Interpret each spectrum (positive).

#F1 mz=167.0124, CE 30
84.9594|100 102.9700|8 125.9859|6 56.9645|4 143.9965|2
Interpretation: Likely calcium adduct ion: CaC5H7N2O2+.

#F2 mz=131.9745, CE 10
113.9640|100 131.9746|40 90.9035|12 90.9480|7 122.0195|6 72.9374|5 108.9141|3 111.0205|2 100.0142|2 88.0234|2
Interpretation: Likely inorganic or metal-containing ion.

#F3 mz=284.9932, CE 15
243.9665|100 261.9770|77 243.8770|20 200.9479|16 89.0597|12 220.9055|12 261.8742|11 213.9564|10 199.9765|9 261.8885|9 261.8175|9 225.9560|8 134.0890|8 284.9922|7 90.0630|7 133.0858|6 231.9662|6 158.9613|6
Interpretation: Likely inorganic or metal-containing ion.

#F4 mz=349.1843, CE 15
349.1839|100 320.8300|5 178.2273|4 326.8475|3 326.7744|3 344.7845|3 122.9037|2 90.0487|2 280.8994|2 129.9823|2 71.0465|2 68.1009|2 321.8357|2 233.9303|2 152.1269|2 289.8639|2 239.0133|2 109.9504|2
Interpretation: Tentative composition C14H30NaO8+. This ion alone may not settle the call.

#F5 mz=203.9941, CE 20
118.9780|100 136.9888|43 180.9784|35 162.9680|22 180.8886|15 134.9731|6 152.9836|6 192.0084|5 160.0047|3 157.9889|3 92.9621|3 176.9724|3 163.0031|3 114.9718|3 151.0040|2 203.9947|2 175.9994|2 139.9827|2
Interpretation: Likely inorganic or metal-containing ion.

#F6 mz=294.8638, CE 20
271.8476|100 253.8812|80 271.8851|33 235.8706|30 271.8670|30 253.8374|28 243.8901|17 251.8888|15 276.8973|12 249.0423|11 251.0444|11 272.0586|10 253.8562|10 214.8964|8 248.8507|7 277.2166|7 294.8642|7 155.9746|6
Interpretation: Likely inorganic or metal-containing ion.

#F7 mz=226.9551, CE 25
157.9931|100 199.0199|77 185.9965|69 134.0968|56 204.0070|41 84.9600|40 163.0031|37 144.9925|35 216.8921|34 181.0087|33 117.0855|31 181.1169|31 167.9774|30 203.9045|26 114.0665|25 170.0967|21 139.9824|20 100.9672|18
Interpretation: No confident match or formula.

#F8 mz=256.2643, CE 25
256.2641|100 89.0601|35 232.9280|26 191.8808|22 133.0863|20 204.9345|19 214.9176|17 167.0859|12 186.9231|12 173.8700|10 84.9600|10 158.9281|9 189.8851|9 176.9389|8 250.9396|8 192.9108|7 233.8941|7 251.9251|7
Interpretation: Unknown.

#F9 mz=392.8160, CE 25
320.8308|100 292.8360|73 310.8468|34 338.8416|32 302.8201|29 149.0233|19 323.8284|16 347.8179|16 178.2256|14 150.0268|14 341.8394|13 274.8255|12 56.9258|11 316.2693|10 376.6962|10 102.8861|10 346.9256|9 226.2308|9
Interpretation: Likely inorganic or metal-containing ion.

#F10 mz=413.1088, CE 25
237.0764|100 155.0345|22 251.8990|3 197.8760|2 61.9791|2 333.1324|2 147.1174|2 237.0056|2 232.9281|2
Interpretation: Neutral losses: C6H8O6 to 237.0764. Tentative formulas, best first: C18H21O11+ (score 0.65, explains 47%). If right, neutral C18H20O11, [M+H]+. If C18H21O11+: main product ions: 237.0764 C12H13O5+, 155.0345 C7H7O4+.

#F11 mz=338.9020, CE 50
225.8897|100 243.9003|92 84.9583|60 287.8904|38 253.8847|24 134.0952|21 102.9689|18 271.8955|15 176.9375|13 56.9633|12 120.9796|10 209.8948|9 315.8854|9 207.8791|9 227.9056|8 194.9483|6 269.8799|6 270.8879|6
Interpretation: Likely inorganic or metal-containing ion.

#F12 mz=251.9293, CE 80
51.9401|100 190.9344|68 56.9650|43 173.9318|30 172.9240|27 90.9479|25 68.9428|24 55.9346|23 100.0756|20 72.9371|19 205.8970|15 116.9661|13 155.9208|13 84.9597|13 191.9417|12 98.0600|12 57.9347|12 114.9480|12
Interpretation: Likely inorganic or metal-containing ion.

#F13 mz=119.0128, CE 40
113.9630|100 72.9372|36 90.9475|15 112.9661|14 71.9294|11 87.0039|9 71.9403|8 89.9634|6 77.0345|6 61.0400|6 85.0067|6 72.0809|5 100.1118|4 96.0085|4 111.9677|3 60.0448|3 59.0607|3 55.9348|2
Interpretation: Likely inorganic or metal-containing ion.

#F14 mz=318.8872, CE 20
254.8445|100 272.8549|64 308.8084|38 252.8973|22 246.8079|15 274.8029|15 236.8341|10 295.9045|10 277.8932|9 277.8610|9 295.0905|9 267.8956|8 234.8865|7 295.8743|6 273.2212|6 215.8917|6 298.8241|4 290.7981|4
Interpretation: Likely inorganic or metal-containing ion.

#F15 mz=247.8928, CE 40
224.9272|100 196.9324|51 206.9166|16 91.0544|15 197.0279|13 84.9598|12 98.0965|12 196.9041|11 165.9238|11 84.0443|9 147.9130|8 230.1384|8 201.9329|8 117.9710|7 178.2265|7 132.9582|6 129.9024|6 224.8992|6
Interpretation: Likely inorganic or metal-containing ion.

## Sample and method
Organism listed for the study: Homo sapiens
Dataset: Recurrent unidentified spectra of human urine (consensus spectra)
